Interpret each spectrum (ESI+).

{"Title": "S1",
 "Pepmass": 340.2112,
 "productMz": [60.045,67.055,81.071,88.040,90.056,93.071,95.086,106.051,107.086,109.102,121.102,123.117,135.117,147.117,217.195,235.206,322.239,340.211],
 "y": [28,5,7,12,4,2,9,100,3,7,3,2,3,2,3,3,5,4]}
Tentative composition C18H30NO5+. Confidence 0.80. Elutes at 12.0 min.
Peak formulas, by exact mass: 60.045 = C2H6NO+ | 67.055 = C5H7+ | 81.071 = C6H9+ | 88.040 = C3H6NO2+ | 90.056 = C3H8NO2+ | 95.086 = C7H11+ | 106.051 = C3H8NO3+ | 109.102 = C8H13+ | 340.211 = precursor

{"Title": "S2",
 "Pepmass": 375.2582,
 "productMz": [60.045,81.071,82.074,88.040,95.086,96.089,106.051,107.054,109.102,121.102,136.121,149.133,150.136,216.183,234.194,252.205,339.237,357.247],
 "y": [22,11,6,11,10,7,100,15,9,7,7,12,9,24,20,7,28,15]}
C19H36NO6+; most likely C19H35NO6 as [M+H]+. No structure assigned. What was isolated is the M+1 isotope of that ion. Confidence 0.90. Elutes at 12.0 min.

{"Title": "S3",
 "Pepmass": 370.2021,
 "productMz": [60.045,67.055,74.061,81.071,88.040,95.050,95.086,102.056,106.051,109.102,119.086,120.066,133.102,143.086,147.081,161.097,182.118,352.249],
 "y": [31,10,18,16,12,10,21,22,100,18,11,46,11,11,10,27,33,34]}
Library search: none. No confident formula. Fragments with one fitting formula: 143.086 C11H11+, 133.102 C10H13+, 120.066 C4H10NO3+, 119.086 C9H11+, 109.102 C8H13+, 106.051 C3H8NO3+, 102.056 C4H8NO2+, 95.086 C7H11+, 95.050 C6H7O+, 88.040 C3H6NO2+. Elutes at 12.1 min.

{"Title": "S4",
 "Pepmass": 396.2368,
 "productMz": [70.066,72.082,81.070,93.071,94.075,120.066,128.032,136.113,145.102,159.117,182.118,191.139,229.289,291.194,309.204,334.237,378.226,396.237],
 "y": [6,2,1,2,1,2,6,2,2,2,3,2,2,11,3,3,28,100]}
Tentative composition C19H35NNaO6+. Confidence 0.72. Elutes at 11.8 min.
Peak formulas, by exact mass: 70.066 = C4H8N+ | 72.082 = C4H10N+ | 81.070 = C6H9+ | 93.071 = C7H9+ | 120.066 = C4H10NO3+ | 128.032 = C3H7NNaO3+ | 136.113 = C9H14N+ | 145.102 = C11H13+ | 159.117 = C12H15+ | 182.118 = C10H16NO2+ | 291.194 = C16H28NaO3+ | 309.204 = C16H30NaO4+ | 334.237 = C18H33NNaO3+ | 378.226 = C19H33NNaO5+ | 396.237 = precursor

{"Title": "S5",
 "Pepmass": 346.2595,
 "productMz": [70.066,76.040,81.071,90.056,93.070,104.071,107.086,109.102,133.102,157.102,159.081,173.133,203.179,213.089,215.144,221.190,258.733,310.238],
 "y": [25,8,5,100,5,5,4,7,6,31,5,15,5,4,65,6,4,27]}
Tentative composition C18H36NO5+. Confidence 0.65. Elutes at 12.0 min.
Peak formulas, by exact mass: 70.066 = C4H8N+ | 76.040 = C2H6NO2+ | 81.071 = C6H9+ | 90.056 = C3H8NO2+ | 93.070 = C7H9+ | 104.071 = C4H10NO2+ | 107.086 = C8H11+ | 109.102 = C8H13+ | 133.102 = C10H13+ | 157.102 = C12H13+ | 159.081 = C11H11O+ | 173.133 = C13H17+ | 203.179 = C15H23+ | 215.144 = C15H19O+ | 221.190 = C15H25O+ | 310.238 = C18H32NO3+

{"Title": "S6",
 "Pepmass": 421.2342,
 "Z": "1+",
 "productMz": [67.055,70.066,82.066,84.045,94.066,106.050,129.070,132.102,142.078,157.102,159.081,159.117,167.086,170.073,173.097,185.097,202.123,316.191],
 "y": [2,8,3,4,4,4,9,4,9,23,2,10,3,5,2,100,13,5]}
Tentative composition C22H33N2O6+. Confidence 0.59. Elutes at 12.1 min.
Peak formulas, by exact mass: 70.066 = C4H8N+ | 106.050 = C3H8NO3+ | 129.070 = C10H9+ | 157.102 = C12H13+ | 159.117 = C12H15+ | 185.097 = C13H13O+ | 202.123 = C13H16NO+

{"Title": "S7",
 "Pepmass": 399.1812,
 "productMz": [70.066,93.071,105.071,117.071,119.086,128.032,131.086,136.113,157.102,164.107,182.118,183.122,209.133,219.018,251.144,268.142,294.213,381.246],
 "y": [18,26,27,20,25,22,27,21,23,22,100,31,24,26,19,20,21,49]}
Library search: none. No confident formula. Fragments with one fitting formula: 164.107 C10H14NO+, 157.102 C12H13+, 136.113 C9H14N+, 131.086 C10H11+, 119.086 C9H11+, 117.071 C9H9+, 105.071 C8H9+, 93.071 C7H9+. Elutes at 11.9 min.

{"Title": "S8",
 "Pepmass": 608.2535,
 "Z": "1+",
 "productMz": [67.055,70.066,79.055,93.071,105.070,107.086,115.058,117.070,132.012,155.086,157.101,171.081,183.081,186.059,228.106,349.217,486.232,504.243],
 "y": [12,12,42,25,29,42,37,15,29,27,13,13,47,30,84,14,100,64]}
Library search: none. No confident formula. Fragments with one fitting formula: 155.086 C12H11+, 117.070 C9H9+, 107.086 C8H11+, 105.070 C8H9+, 93.071 C7H9+, 79.055 C6H7+. Elutes at 12.2 min.

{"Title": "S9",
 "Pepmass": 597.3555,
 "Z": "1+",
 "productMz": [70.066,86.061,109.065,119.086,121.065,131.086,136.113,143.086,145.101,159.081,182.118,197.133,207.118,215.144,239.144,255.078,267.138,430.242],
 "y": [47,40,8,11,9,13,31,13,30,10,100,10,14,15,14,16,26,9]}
Tentative composition C34H49N2O7+. Another ion of the same compound would help confirm this. Confidence 0.69. Elutes at 11.9 min.
Peak formulas, by exact mass: 70.066 = C4H8N+ | 86.061 = C4H8NO+ | 109.065 = C7H9O+ | 119.086 = C9H11+ | 121.065 = C8H9O+ | 131.086 = C10H11+ | 136.113 = C9H14N+ | 143.086 = C11H11+ | 145.101 = C11H13+ | 159.081 = C11H11O+ | 182.118 = C10H16NO2+ | 197.133 = C15H17+ | 207.118 = C16H15+ | 215.144 = C15H19O+ | 239.144 = C17H19O+ | 255.078 = C14H11N2O3+ | 267.138 = C18H19O2+

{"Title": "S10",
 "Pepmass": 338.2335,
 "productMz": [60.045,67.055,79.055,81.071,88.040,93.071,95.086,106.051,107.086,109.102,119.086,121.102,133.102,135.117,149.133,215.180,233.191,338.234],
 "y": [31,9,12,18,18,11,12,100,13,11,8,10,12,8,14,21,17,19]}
C19H32NO4+; most likely C19H31NO4 as [M+H]+. No structure assigned. Confidence 0.81. Elutes at 11.9 min.
Peak formulas, by exact mass: 60.045 = C2H6NO+ | 67.055 = C5H7+ | 79.055 = C6H7+ | 81.071 = C6H9+ | 88.040 = C3H6NO2+ | 93.071 = C7H9+ | 95.086 = C7H11+ | 106.051 = C3H8NO3+ | 107.086 = C8H11+ | 109.102 = C8H13+ | 119.086 = C9H11+ | 121.102 = C9H13+ | 133.102 = C10H13+ | 135.117 = C10H15+ | 149.133 = C11H17+ | 215.180 = C16H23+ | 233.191 = C16H25O+ | 338.234 = precursor

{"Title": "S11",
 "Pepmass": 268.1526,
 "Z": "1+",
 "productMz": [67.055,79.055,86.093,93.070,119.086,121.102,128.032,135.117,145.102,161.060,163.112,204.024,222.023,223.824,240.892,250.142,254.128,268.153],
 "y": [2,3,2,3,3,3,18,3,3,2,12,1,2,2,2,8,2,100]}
Tentative composition C12H23NNaO4+. Confidence 0.79. Elutes at 12.0 min.
Peak formulas, by exact mass: 67.055 = C5H7+ | 79.055 = C6H7+ | 93.070 = C7H9+ | 119.086 = C9H11+ | 121.102 = C9H13+ | 128.032 = C3H7NNaO3+ | 135.117 = C10H15+ | 145.102 = C11H13+ | 163.112 = C11H15O+ | 250.142 = C12H21NNaO3+ | 268.153 = precursor

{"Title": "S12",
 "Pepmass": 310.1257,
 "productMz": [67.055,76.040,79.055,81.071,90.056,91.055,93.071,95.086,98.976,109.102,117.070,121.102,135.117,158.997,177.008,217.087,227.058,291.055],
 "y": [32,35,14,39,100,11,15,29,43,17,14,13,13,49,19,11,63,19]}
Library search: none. No confident formula. Fragments with one fitting formula: 121.102 C9H13+, 117.070 C9H9+, 109.102 C8H13+, 95.086 C7H11+, 93.071 C7H9+, 91.055 C7H7+, 90.056 C3H8NO2+, 79.055 C6H7+. Elutes at 12.0 min.

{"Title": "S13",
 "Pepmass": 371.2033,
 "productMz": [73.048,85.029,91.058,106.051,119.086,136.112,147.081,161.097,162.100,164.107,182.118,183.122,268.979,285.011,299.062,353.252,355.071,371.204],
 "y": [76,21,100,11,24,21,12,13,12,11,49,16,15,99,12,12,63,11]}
Likely metal adduct ion. Confidence 0.95. Elutes at 11.8 min.

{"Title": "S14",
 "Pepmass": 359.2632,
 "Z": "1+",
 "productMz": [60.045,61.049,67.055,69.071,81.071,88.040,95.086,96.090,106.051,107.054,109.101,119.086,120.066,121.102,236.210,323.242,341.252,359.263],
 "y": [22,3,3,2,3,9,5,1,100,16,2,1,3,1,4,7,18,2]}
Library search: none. No confident formula. Mass differences fit H2O to 341.252. Fragments with one fitting formula: 106.051 C3H8NO3+, 88.040 C3H6NO2+. Elutes at 11.6 min.

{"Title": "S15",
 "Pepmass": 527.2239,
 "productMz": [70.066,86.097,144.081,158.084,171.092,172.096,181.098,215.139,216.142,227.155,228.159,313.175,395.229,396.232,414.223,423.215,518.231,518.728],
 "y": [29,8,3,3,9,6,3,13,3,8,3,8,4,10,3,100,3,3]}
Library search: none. No confident formula. Fragments with one fitting formula: 171.092 C11H11N2+, 86.097 C5H12N+. Elutes at 11.7 min.

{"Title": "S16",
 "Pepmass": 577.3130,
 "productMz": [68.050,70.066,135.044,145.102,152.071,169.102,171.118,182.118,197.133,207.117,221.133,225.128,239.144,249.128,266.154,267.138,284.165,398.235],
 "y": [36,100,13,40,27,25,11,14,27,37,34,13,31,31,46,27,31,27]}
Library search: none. No confident formula. Fragments with one fitting formula: 171.118 C13H15+, 169.102 C13H13+, 152.071 C8H10NO2+, 145.102 C11H13+. Elutes at 11.7 min.

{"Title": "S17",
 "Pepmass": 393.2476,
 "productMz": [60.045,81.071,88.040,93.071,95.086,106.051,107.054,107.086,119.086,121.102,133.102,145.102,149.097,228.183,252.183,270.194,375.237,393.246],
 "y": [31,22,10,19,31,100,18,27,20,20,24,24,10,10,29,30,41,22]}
Tentative composition C22H34NO5+. What was isolated is the M+1 isotope of that ion. Confidence 0.88. Elutes at 12.2 min.

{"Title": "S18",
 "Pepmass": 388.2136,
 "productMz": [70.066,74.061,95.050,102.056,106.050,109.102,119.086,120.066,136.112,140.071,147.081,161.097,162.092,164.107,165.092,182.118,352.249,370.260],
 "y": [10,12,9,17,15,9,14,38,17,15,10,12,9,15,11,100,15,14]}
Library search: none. Tentative formulas, best first: C22H30NO5+ (score 0.76, explains 82%). Assuming C22H30NO5+: fragment formulas: 182.118 C10H16NO2+, 165.092 C10H13O2+, 164.107 C10H14NO+, 162.092 C10H12NO+, 161.097 C11H13O+, 147.081 C10H11O+, 140.071 C7H10NO2+, 136.112 C9H14N+, 120.066 C4H10NO3+, 119.086 C9H11+, 109.102 C8H13+, 106.050 C3H8NO3+, 102.056 C4H8NO2+, 95.050 C6H7O+, 74.061 C3H8NO+, 70.066 C4H8N+. Elutes at 11.8 min.

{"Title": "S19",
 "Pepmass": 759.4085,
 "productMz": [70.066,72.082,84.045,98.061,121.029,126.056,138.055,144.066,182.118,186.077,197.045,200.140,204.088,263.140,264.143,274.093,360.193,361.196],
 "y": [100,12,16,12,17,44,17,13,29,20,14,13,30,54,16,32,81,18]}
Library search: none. No confident formula. Fragments with one fitting formula: 144.066 C6H10NO3+, 138.055 C7H8NO2+, 126.056 C6H8NO2+, 98.061 C5H8NO+. Elutes at 11.7 min.

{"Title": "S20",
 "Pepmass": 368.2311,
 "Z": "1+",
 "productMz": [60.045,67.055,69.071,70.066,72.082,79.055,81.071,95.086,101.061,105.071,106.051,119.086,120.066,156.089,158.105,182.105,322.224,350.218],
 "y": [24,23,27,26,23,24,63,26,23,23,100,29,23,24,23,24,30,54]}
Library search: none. No confident formula. Fragments with one fitting formula: 120.066 C4H10NO3+, 119.086 C9H11+, 106.051 C3H8NO3+, 105.071 C8H9+, 101.061 C5H9O2+. Elutes at 11.7 min.

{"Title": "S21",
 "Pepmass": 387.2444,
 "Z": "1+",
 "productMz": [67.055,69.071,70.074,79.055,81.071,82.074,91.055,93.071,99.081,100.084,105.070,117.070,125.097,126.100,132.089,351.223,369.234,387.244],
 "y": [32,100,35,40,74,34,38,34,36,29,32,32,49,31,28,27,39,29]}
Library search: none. No confident formula. Mass differences fit H2O to 369.234, 2 H2O to 351.223. Fragments with one fitting formula: 125.097 C8H13O+, 117.070 C9H9+, 105.070 C8H9+, 99.081 C6H11O+, 93.071 C7H9+, 91.055 C7H7+. Often a marker: 91.055 (benzyl or tropylium); isomers are possible. Elutes at 12.0 min.

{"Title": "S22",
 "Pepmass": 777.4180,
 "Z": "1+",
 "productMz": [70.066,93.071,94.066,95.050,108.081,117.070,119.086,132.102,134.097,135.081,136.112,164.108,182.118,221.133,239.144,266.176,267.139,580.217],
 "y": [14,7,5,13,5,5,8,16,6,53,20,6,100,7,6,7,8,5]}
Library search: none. No confident formula. Fragments with one fitting formula: 164.108 C10H14NO+, 136.112 C9H14N+, 135.081 C9H11O+, 134.097 C9H12N+, 132.102 C6H14NO2+, 119.086 C9H11+, 108.081 C7H10N+, 95.050 C6H7O+. Elutes at 12.1 min.

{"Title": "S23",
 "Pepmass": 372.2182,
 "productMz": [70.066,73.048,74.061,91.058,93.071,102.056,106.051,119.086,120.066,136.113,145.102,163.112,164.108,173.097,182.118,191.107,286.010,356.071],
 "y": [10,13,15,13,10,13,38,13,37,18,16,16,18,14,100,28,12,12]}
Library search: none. Tentative formulas, best first: C22H30NO4+ (score 0.80, explains 72%). Assuming C22H30NO4+: main product ions: 191.107 C12H15O2+, 182.118 C10H16NO2+, 173.097 C12H13O+, 164.108 C10H14NO+, 163.112 C11H15O+, 145.102 C11H13+, 136.113 C9H14N+, 120.066 C4H10NO3+, 119.086 C9H11+, 106.051 C3H8NO3+, 102.056 C4H8NO2+, 93.071 C7H9+, 74.061 C3H8NO+, 70.066 C4H8N+. Elutes at 11.8 min.

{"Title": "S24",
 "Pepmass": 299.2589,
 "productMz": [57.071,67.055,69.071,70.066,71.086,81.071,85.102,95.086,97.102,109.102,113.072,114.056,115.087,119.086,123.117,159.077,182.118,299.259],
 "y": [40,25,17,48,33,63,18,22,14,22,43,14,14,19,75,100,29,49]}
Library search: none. No confident formula. Fragments with one fitting formula: 123.117 C9H15+, 109.102 C8H13+, 97.102 C7H13+, 95.086 C7H11+, 85.102 C6H13+. Elutes at 11.7 min.

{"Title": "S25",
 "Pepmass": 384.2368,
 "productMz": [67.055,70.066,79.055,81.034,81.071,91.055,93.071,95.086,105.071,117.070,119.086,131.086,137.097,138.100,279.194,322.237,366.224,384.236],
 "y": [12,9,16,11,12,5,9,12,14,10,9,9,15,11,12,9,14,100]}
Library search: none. No confident formula. Fragments with one fitting formula: 137.097 C9H13O+, 131.086 C10H11+, 119.086 C9H11+, 117.070 C9H9+, 105.071 C8H9+, 95.086 C7H11+, 93.071 C7H9+, 91.055 C7H7+, 81.034 C5H5O+. Often a marker: 91.055 (benzyl or tropylium); isomers are possible. Elutes at 11.6 min.

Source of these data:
Source: Bacillus amyloliquefaciens
MS platform: Q Exactive
Preparation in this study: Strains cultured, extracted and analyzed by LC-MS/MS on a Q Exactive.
Run details: strain: GZYCT-4
Title: Tiny Earth JGI strains Batch 1
Repository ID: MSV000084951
